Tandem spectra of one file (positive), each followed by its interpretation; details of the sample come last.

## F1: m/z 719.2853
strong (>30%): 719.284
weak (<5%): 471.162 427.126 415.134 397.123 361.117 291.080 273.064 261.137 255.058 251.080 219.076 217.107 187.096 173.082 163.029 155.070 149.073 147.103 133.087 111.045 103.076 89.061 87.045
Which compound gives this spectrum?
Ion formula probably C31H52KO16+. This ion alone may not settle the call. Retention time: 282 s.
Peak assignments: 87.045: C4H7O2+ | 89.061: C4H9O2+ | 103.076: C5H11O2+ | 111.045: C6H7O2+ | 147.103: C7H15O3+ | 149.073: C8H14K+ | 187.096: C9H15O4+ | 217.107: C10H17O5+ | 219.076: C11H16KO2+ | 255.058: C17H12K+ | 261.137: C12H21O6+ | 273.064: C11H13O8+ | 361.117: C15H21O10+ | 415.134: C17H28KO9+ | 471.162: C20H32KO10+ | 719.284: precursor

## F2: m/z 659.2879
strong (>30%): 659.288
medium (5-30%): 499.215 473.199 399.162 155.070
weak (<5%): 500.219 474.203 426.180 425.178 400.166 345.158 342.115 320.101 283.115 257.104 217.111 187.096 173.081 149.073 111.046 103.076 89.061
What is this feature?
Ion formula probably C29H48NaO15+. Retention time: 282 s.
Peak assignments: 89.061: C4H9O2+ | 103.076: C5H11O2+ | 111.046: C6H7O2+ | 257.104: C12H17O6+ | 659.288: precursor

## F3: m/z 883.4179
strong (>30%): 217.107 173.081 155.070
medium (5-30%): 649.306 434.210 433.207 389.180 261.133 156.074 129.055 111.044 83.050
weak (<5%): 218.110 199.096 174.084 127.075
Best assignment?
Ion formula probably C40H67O21+. Retention time: 283 s.
Peak assignments: 83.050: C5H7O+ | 111.044: C6H7O2+ | 129.055: C6H9O3+ | 217.107: C10H17O5+ | 261.133: C12H21O6+ | 649.306: C30H49O15+

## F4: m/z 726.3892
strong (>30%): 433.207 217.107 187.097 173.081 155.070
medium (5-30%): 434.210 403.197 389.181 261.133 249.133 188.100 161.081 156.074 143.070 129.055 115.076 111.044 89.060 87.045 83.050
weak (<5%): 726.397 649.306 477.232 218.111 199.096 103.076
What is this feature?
Fragments with one fitting formula: 89.060 C4H9O2+, 87.045 C4H7O2+. No formula scored well. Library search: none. Retention time: 283 s.

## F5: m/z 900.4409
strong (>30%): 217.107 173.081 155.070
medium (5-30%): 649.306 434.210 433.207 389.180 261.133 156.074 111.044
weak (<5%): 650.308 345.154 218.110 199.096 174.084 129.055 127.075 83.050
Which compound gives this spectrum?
Likely formula C40H66O21 ([M+NH4]+, ion C40H70NO21+). Retention time: 283 s.
Peak assignments: 83.050: C5H7O+ | 111.044: C6H7O2+ | 129.055: C6H9O3+ | 199.096: C10H15O4+ | 217.107: C10H17O5+ | 261.133: C12H21O6+ | 649.306: C30H49O15+

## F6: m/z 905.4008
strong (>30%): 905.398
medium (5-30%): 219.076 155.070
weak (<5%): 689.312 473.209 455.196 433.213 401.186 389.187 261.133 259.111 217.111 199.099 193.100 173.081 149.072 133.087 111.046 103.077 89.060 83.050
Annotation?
Likely formula C40H66O21 ([M+Na]+, ion C40H66NaO21+). This ion alone may not settle the call. Retention time: 284 s.
Peak assignments: 83.050: C5H7O+ | 89.060: C4H9O2+ | 103.077: C5H11O2+ | 111.046: C6H7O2+ | 199.099: C10H15O4+ | 219.076: C14H12NaO+ | 689.312: C25H53O21+ | 905.398: precursor

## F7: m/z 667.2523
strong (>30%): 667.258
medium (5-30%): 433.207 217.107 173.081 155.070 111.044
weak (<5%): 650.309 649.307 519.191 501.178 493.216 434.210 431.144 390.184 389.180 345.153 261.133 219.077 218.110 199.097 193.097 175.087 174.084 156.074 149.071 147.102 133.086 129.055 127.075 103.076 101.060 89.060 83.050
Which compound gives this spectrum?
Fragments with one fitting formula: 89.060 C4H9O2+. Tentative formulas, best first: C39H39O10+ (89% of fragment height). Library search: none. Retention time: 284 s.

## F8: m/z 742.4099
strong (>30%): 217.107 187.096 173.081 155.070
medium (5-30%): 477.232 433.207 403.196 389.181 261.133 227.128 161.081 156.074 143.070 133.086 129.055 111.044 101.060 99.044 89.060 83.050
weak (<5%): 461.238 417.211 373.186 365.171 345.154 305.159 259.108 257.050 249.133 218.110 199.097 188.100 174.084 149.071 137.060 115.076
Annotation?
Fragments with one fitting formula: 89.060 C4H9O2+. No formula scored well. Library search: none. Retention time: 285 s.

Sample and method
Sample origin: Homo sapiens
Mass spectrometer: Q Exactive
Study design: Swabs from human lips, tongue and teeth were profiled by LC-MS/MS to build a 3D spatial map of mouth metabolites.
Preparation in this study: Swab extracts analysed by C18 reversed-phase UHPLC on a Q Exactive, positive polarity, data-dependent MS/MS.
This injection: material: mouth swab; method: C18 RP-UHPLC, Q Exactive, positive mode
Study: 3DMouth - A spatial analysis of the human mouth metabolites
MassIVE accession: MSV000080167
